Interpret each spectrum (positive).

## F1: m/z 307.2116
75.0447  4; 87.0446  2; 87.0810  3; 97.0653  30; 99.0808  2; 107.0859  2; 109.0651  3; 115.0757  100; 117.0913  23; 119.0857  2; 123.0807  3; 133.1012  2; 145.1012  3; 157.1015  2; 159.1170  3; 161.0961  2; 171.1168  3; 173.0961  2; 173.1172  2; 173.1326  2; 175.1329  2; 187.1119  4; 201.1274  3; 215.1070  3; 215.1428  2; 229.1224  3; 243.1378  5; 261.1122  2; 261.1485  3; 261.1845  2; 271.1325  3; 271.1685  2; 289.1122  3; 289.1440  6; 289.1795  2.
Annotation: Ion C15H31O6+, likely [M+H]+ of C15H30O6; structure open. Retention time: 5.5 min.
Fragment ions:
  117.0913: C6H13O2+
  115.0757: C6H11O2+
  97.0653: C6H9O+

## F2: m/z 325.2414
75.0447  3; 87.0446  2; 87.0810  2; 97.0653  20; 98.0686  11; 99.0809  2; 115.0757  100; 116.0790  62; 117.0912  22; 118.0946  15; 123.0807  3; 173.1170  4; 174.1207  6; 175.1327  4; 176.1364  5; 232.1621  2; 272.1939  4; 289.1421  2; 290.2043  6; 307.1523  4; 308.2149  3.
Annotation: Ion formula probably C15H34NO6+. The selected precursor is its M+1 isotope peak. Retention time: 5.5 min.

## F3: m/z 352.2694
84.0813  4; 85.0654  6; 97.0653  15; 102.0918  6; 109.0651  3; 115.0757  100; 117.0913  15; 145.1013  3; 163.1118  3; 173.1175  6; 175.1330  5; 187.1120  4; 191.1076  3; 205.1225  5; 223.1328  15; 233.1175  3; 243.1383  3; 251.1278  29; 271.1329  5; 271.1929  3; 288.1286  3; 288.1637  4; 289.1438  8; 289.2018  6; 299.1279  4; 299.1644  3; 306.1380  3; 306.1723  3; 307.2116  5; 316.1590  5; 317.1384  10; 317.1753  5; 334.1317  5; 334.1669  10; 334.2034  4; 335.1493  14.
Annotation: Ion C17H38NO6+, likely [M+NH4]+ of C17H34O6; structure open. Retention time: 5.5 min.
Fragment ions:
  307.2116: C15H31O6+ (loss of C2H7N)
  289.2018: C15H29O5+ (loss of C2H9NO)
  187.1120: C13H15O+
  175.1330: C9H19O3+
  173.1175: C9H17O3+
  117.0913: C6H13O2+
  115.0757: C6H11O2+
  97.0653: C6H9O+
  85.0654: C5H9O+

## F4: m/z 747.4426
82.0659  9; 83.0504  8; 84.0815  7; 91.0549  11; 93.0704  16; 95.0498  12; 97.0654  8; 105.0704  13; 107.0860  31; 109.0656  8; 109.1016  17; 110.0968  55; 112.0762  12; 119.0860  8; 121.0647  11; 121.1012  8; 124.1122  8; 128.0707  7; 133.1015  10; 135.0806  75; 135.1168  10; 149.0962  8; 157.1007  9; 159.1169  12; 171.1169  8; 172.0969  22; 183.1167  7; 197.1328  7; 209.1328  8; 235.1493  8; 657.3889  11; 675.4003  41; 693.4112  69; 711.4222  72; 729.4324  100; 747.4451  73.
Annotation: Ion C40H63N2O11+, likely [M+H]+ of C40H62N2O11; structure open. Retention time: 5.5 min.
Fragment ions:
  747.4451: C40H63N2O11+ (precursor)
  729.4324: C40H61N2O10+ (loss of H2O)
  711.4222: C40H59N2O9+ (loss of 2 H2O)
  675.4003: C37H57NO10+•
  657.3889: C37H55NO9+•
  235.1493: C18H19+
  209.1328: C16H17+
  197.1328: C15H17+
  183.1167: C14H15+
  172.0969: C8H14NO3+
  171.1169: C13H15+
  159.1169: C12H15+
  157.1007: C12H13+
  149.0962: C10H13O+
  135.1168: C10H15+
  135.0806: C9H11O+
  133.1015: C10H13+
  128.0707: C6H10NO2+
  124.1122: C8H14N+
  121.0647: C8H9O+
  119.0860: C9H11+
  112.0762: C6H10NO+
  110.0968: C7H12N+
  109.1016: C8H13+
  109.0656: C7H9O+
  107.0860: C8H11+
  105.0704: C8H9+
  97.0654: C6H9O+
  95.0498: C6H7O+
  93.0704: C7H9+
  91.0549: C7H7+
  84.0815: C5H10N+
  82.0659: C5H8N+

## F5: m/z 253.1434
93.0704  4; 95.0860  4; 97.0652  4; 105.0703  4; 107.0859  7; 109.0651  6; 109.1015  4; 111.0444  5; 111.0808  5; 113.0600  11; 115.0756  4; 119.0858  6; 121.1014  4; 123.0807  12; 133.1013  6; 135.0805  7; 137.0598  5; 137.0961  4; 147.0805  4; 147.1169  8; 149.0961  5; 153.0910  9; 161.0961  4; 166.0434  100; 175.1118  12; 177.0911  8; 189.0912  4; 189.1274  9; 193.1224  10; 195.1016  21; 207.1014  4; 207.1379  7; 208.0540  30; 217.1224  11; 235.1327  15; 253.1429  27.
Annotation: Ion C14H21O4+, likely [M+H]+ of C14H20O4; structure open. Much of the strong signal is not assigned to this ion. Retention time: 5.4 min.

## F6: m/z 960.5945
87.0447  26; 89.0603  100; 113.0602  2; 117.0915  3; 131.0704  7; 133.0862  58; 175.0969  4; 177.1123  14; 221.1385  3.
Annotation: [M+NH4]+ of C42H86O22, probably OCCOCCOCCOCCOCCOCCOCCOCCOCCOCCOCCOCCOCCOCCOCCOCCOCCOCCOCCOCCOCCO. Retention time: 5.5 min.
Candidates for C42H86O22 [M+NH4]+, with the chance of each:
  OCCOCCOCCOCCOCCOCCOCCOCCOCCOCCOCCOCCOCCOCCOCCOCCOCCOCCOCCOCCOCCO, p=0.77
  something else, p=0.23
Fragment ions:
  177.1123: C8H17O4+ (*CCOCCOCCOCCO)
  175.0969: C8H15O4+
  133.0862: C6H13O3+ (*CCOCCOCCO)
  131.0704: C6H11O3+
  89.0603: C4H9O2+ (*CCOCCO)
  87.0447: C4H7O2+

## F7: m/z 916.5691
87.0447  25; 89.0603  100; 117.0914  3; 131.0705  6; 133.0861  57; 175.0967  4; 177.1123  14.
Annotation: [M+NH4]+ of C40H82O21, probably OCCOCCOCCOCCOCCOCCOCCOCCOCCOCCOCCOCCOCCOCCOCCOCCOCCOCCOCCOCCO. Retention time: 5.4 min.
Candidates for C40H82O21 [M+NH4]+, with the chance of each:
  OCCOCCOCCOCCOCCOCCOCCOCCOCCOCCOCCOCCOCCOCCOCCOCCOCCOCCOCCOCCO, p=0.77
  something else, p=0.23
Fragment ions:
  177.1123: C8H17O4+ (*CCOCCOCCOCCO)
  133.0861: C6H13O3+ (*CCOCCOCCO)
  131.0705: C6H11O3+
  89.0603: C4H9O2+ (*CCOCCO)
  87.0447: C4H7O2+

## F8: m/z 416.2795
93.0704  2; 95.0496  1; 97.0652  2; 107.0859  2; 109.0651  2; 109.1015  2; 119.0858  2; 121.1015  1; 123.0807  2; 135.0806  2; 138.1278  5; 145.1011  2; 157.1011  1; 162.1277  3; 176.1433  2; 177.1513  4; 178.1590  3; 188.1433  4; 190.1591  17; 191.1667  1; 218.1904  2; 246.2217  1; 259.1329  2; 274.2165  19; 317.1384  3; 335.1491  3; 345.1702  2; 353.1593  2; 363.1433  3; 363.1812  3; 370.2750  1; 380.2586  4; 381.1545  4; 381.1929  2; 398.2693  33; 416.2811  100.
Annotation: Ion C25H38NO4+, likely [M+H]+ of C25H37NO4; structure open. Retention time: 5.5 min.
Candidates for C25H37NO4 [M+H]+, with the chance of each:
  Phomacin C, CC1=CC2C=C(C)C(C)C3C(CC(C)C)NC(=O)C23C(=O)C=CC(O)CC(CO)C1, p=0.09
  Cytochrysin B, CC1=CC2C=C(C)C(C)C3C(CC(C)C)NC(=O)C23OC(=O)C=CC(O)CC(C)C1, p=0.04
  something else, p=0.87
Fragment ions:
  416.2811: C25H38NO4+ (precursor)
  398.2693: C25H36NO3+ (loss of H2O)
  380.2586: C25H34NO2+ (loss of 2 H2O)
  370.2750: C24H36NO2+ (loss of CH2O2)
  274.2165: C18H28NO+
  259.1329: C16H19O3+
  246.2217: C17H28N+
  218.1904: C15H24N+
  190.1591: C13H20N+
  188.1433: C13H18N+
  178.1590: C12H20N+
  177.1513: C12H19N+•
  176.1433: C12H18N+
  162.1277: C11H16N+
  157.1011: C12H13+
  145.1011: C11H13+
  138.1278: C9H16N+
  135.0806: C9H11O+
  119.0858: C9H11+
  109.1015: C8H13+
  109.0651: C7H9O+
  107.0859: C8H11+
  97.0652: C6H9O+
  95.0496: C6H7O+
  93.0704: C7H9+

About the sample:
Species named by the depositors: Bacillariophyta
MS platform: Q Exactive
Preparation in this study: Culture extracts concentrated by PPL solid-phase extraction; analysed on a Q Exactive LC-MS.
Sample metadata: extract: PPL solid-phase extraction
Study: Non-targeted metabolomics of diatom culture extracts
